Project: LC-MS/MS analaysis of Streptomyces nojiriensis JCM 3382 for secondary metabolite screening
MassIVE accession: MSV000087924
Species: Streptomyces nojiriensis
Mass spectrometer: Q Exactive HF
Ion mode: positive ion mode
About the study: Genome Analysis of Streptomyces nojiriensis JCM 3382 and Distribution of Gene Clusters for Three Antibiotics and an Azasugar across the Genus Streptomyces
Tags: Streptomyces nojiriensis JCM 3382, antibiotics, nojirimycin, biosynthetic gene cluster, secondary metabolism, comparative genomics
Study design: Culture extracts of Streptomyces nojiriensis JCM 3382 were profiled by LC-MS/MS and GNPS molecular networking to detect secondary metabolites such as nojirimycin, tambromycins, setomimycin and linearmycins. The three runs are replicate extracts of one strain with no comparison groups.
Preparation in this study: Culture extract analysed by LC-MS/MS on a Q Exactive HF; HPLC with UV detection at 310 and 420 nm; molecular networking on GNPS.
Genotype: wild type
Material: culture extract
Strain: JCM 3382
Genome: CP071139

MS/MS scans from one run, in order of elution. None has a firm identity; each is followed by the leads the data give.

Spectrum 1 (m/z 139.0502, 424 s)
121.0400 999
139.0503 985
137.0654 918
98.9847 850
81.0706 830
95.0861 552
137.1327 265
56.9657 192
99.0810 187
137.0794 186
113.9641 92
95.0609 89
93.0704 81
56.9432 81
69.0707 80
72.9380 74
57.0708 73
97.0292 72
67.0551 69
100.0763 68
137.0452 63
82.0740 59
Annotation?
Likely formula C6H6N2O2 ([M+H]+, ion C6H7N2O2+). Some main peaks are unassigned, so the spectrum may be mixed.

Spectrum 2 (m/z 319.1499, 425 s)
142.0500 999 C6H8NO3+
72.0816 866 C4H10N+
160.0607 855 C6H10NO4+
158.1179 848 C8H16NO2+
156.0658 810 C7H10NO3+
118.0867 663 C5H12NO2+
230.1025 616 C10H16NO5+ (C3H7NO2 lost)
184.0970 615 C9H14NO3+
302.1597 344
128.0711 312 C6H10NO2+
114.0554 278 C5H8NO2+
158.0928 277
162.0766 274 C6H12NO4+
112.1126 251 C7H14N+
170.0452 237 C7H8NO4+
144.1018 220 C7H14NO2+
172.0611 210 C7H10NO4+
128.1072 205 C7H14NO+
84.0450 203 C4H6NO+
86.0973 203 C5H12N+
242.1137 202
286.1034 197
What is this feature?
Best ion formula, uncertain: C13H23N2O7+.

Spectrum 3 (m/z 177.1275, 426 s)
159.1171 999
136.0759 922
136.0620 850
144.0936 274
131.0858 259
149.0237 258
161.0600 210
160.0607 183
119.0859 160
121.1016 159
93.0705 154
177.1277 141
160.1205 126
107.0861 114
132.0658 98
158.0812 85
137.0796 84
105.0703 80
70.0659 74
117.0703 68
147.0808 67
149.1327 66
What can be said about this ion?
Likely formula C12H16O ([M+H]+, ion C12H17O+). Some main peaks are unassigned, so the spectrum may be mixed.
